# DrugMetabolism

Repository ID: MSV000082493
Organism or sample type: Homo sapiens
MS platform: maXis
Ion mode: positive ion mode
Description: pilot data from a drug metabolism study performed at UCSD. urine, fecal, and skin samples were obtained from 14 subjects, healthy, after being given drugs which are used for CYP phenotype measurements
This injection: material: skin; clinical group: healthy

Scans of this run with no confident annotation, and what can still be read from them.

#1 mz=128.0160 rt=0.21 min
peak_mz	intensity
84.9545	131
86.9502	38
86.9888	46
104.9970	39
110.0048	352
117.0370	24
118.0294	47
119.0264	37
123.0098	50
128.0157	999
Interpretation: [M+H]+ of C5H5NOS; best candidate, uncertain: Pyrithione, On1ccccc1=S. Class: Pyridines and derivatives. Estimated probability 0.64.
Candidates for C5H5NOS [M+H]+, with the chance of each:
  Pyrithione, On1ccccc1=S 0.64
  none of these 0.36
Peak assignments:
  m/z 86.9888 C3H3OS+
  m/z 110.0048 C5H4NS+
  m/z 128.0157 C5H6NOS+ (precursor)

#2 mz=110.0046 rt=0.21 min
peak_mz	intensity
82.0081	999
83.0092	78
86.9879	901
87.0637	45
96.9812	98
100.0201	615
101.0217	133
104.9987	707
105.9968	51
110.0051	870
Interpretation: Ion formula probably C5H4NS+. This ion alone may not settle the call. Much of the strong signal is not assigned to this ion.

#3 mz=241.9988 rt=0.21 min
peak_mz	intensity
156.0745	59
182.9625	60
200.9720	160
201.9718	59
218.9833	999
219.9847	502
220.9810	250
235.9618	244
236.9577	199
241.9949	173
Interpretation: Reads as inorganic or metal-containing ion. Estimated probability 0.80.

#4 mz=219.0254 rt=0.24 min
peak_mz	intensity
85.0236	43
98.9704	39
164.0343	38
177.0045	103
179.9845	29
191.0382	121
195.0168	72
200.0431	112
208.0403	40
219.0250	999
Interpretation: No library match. Formula: undetermined.

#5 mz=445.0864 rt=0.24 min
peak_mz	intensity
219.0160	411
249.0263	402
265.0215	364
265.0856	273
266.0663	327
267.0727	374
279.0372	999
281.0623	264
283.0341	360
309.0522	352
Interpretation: Reads as metal adduct ion. Estimated probability 0.86.

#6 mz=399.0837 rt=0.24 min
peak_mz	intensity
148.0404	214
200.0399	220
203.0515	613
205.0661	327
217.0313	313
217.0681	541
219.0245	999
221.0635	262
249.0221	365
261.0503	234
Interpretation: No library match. Candidate ion formulas, none certain: C16H19N2O8S+ (92% of fragment height).

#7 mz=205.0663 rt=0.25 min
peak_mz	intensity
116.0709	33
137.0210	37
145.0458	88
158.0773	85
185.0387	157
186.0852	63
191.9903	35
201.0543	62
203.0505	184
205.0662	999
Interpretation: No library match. Formula: undetermined. Losses from the precursor: C2H4O2 to 145.0458. Fragments with one fitting formula: 116.0709 C5H10NO2+.

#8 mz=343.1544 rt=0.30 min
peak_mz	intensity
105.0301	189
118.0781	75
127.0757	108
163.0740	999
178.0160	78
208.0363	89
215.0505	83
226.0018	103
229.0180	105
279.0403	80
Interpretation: [M+H]+ of C20H22O5; best candidate, uncertain: Di(propylene glycol) dibenzoate, CC(COCC(C)OC(=O)c1ccccc1)OC(=O)c1ccccc1. Estimated probability 0.52.
Candidates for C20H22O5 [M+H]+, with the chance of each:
  Di(propylene glycol) dibenzoate, CC(COCC(C)OC(=O)c1ccccc1)OC(=O)c1ccccc1 0.52
  2-(2-benzoyloxypropoxy)propyl benzoate, CC(COC(=O)c1ccccc1)OCC(C)OC(=O)c1ccccc1 0.06
  3-(3-benzoyloxypropoxy)propyl benzoate, O=C(OCCCOCCCOC(=O)c1ccccc1)c1ccccc1 0.06
  none of these 0.36
Peak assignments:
  m/z 127.0757 C7H11O2+
  m/z 163.0740 C10H11O2+

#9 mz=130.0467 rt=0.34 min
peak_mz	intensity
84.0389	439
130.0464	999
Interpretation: Ion formula C3H9NNaO3+; adduct and structure open. This scan alone may not settle the call.

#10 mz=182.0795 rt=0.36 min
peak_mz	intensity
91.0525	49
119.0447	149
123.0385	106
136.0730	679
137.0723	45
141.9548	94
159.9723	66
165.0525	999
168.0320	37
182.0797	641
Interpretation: Ion formula C9H12NO3+; adduct and structure open. Class: Carboxylic acids and derivatives. This scan alone may not settle the call. Estimated probability 0.98.
Peak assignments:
  m/z 91.0525 C7H7+
  m/z 165.0525 C9H9O3+
  m/z 182.0797 C9H12NO3+ (precursor)

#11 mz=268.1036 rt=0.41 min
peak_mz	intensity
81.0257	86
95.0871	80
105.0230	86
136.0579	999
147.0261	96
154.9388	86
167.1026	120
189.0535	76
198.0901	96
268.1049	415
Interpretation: Tentatively Adenosine, Nc1ncnc2c1ncn2C1OC(CO)C(O)C1O or a related isomer (C10H13N5O4, [M+H]+). This scan alone may not settle the call. Estimated probability 0.65.
Candidates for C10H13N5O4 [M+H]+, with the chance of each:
  Adenosine, Nc1ncnc2c1ncn2C1OC(CO)C(O)C1O 0.47
  5-[(6-aminopurin-9-yl)methyl]oxolane-2,3,4-triol, Nc1ncnc2c1ncn2CC1OC(O)C(O)C1O 0.03
  none of these 0.50

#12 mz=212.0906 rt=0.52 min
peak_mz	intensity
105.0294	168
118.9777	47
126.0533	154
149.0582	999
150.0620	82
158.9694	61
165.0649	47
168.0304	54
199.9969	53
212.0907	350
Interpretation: Likely formula C10H10O4 ([M+NH4]+, ion C10H14NO4+). Estimated probability 0.76.
Candidates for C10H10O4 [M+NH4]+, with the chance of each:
  2-formyloxyethyl benzoate, O=COCCOC(=O)c1ccccc1 (in silico) 0.19
  none of these 0.81
Peak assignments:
  m/z 149.0582 C9H9O2+
  m/z 212.0907 C10H14NO4+ (precursor)

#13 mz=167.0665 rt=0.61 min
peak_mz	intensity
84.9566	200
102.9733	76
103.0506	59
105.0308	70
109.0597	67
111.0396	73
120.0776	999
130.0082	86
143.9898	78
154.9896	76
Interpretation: Ion formula probably C4H11N2O5+. This ion alone may not settle the call. Much of the strong signal is not assigned to this ion.

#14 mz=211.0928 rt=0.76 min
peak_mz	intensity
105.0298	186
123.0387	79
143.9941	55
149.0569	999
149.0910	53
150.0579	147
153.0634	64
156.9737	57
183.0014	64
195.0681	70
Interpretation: Ion formula probably C9H16NaO4+. This scan alone may not settle the call. Estimated probability 0.80.
Peak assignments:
  m/z 105.0298 C5H6NaO+
  m/z 149.0569 C7H10NaO2+

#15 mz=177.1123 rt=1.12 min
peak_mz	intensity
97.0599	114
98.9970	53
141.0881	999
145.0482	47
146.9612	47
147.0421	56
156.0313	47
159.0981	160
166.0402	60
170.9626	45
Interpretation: Ion formula C8H17O4+; adduct and structure open. This scan alone may not settle the call.

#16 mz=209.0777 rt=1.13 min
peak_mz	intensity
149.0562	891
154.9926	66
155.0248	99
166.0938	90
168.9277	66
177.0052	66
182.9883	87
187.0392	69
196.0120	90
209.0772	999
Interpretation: Ion formula probably C9H14NaO4+. This scan alone may not settle the call. Estimated probability 0.82.
Peak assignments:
  m/z 149.0562 C7H10NaO2+
  m/z 209.0772 C9H14NaO4+ (precursor)

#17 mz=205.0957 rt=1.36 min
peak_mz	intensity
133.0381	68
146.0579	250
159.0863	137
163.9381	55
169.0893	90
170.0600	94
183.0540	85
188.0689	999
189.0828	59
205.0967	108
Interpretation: Likely 2-(1H-indol-3-ylmethylamino)acetic acid, O=C(O)CNCc1c[nH]c2ccccc12 (C11H12N2O2, [M+H]+). Class: Indoles and derivatives. Estimated probability 0.82.
Candidates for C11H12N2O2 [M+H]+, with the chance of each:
  2-(1H-indol-3-ylmethylamino)acetic acid, O=C(O)CNCc1c[nH]c2ccccc12 0.82
  Tryptophan, NC(Cc1c[nH]c2ccccc12)C(=O)O 0.08
  none of these 0.10
Peak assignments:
  m/z 133.0381 C7H5N2O+
  m/z 146.0579 C9H8NO+
  m/z 170.0600 C11H8NO+
  m/z 188.0689 C11H10NO2+
  m/z 205.0967 C11H13N2O2+ (precursor)

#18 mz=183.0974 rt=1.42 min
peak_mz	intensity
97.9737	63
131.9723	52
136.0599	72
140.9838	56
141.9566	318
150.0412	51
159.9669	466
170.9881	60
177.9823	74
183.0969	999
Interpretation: Reads as inorganic or metal-containing ion. This scan alone may not settle the call. Estimated probability 0.78.

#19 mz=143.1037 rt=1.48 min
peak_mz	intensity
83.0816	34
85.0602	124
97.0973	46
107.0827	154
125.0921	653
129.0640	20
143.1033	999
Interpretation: Ion formula probably C6H16NaO2+. This ion alone may not settle the call. Estimated probability 0.83.
Peak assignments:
  m/z 125.0921 C6H14NaO+
  m/z 143.1033 C6H16NaO2+ (precursor)

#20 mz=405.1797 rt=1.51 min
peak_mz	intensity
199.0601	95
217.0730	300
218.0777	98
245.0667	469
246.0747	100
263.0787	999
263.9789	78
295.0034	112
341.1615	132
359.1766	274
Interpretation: Ion formula probably C24H25N2O4+. This scan alone may not settle the call. Estimated probability 0.77.
Peak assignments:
  m/z 246.0747 C13H12NO4+
  m/z 263.0787 C16H11N2O2+
  m/z 341.1615 C23H21N2O+
  m/z 359.1766 C23H23N2O2+

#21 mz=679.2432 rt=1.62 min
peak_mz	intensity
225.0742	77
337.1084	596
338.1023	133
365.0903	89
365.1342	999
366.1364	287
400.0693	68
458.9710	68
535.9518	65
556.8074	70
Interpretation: Ion formula probably C35H35N8O5S+. This scan alone may not settle the call. Estimated probability 0.65.
Candidates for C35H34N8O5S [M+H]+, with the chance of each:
  [C-]#[N+]C(=Cc1cc2c(s1)-c1ccc(N(C)CCOC(=O)NCc3ccc(COc4nc(N)nc5nc[nH]c45)cc3)cc1C2(C)C)C(=O)OC 0.10
  COC(=O)C(C#N)=Cc1cc2c(s1)-c1ccc(N(C)CCOC(=O)NCc3ccc(COc4nc(N)nc5nc[nH]c45)cc3)cc1C2(C)C 0.04
  none of these 0.86

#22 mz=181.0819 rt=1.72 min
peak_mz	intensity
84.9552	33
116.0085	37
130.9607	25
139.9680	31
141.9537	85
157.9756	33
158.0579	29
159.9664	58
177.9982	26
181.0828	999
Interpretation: Reads as inorganic or metal-containing ion. This scan alone may not settle the call. Estimated probability 0.72.

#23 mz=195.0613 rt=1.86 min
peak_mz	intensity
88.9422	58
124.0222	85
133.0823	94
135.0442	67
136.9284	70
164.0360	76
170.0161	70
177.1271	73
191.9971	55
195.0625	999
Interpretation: Ion formula probably C8H12NaO4+. This scan alone may not settle the call.

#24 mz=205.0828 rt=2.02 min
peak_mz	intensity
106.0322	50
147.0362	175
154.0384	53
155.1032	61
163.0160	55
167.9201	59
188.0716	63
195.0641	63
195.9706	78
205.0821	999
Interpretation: Ion formula probably C10H14NaO3+. This scan alone may not settle the call.

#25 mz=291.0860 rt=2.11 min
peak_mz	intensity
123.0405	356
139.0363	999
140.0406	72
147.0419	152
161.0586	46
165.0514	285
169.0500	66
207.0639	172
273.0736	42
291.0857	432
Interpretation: Ion formula C15H15O6+; adduct and structure open. This scan alone may not settle the call. Much of the strong signal is not assigned to this ion.

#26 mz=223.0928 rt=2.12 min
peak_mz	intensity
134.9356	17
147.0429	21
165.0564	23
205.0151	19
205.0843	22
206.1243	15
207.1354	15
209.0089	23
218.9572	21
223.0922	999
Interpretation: Ion formula probably C10H16NaO4+. This scan alone may not settle the call.

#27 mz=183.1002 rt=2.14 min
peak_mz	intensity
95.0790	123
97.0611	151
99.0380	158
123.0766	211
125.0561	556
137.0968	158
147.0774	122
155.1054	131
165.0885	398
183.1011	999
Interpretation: Ion formula probably C10H15O3+.

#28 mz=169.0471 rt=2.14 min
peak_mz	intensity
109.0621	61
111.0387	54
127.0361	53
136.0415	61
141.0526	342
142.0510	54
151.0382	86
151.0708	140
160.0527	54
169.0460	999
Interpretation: Ion formula probably C6H10NaO4+. This scan alone may not settle the call.

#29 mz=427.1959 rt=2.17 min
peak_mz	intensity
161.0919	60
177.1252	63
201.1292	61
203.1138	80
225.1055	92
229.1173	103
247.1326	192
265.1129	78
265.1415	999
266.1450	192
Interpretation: Likely formula C21H30O9 ([M+H]+, ion C21H31O9+). This scan alone may not settle the call. Estimated probability 0.75.
Peak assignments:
  m/z 177.1252 C12H17O+
  m/z 247.1326 C15H19O3+
  m/z 265.1415 C15H21O4+

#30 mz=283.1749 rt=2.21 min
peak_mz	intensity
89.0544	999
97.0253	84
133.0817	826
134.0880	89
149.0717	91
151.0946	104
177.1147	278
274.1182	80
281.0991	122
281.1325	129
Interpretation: Ion formula probably C12H27O7+. Much of the strong signal is not assigned to this ion.

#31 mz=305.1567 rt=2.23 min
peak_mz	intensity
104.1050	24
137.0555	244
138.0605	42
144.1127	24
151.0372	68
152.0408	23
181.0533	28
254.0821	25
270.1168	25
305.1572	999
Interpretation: [M+Na]+ of C12H26O7; best candidate, uncertain: Hexaethylene glycol, OCCOCCOCCOCCOCCOCCO. This ion alone may not settle the call. Estimated probability 0.52.

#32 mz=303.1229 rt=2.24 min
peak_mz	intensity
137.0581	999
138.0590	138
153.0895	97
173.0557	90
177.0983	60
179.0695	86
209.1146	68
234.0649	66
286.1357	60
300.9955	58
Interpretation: Ion formula probably C17H19O5+. Estimated probability 0.53.
Peak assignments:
  m/z 137.0581 C8H9O2+
  m/z 153.0895 C9H13O2+
  m/z 179.0695 C10H11O3+

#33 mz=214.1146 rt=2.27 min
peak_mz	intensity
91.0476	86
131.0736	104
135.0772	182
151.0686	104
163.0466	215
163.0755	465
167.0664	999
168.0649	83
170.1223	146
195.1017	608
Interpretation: Ion formula probably C11H17O4+. What was isolated is the M+1 isotope of that ion.

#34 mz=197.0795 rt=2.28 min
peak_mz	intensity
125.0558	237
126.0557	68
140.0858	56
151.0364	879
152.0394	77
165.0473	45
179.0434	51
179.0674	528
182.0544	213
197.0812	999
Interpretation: Ion formula C10H13O4+; adduct and structure open. This scan alone may not settle the call.
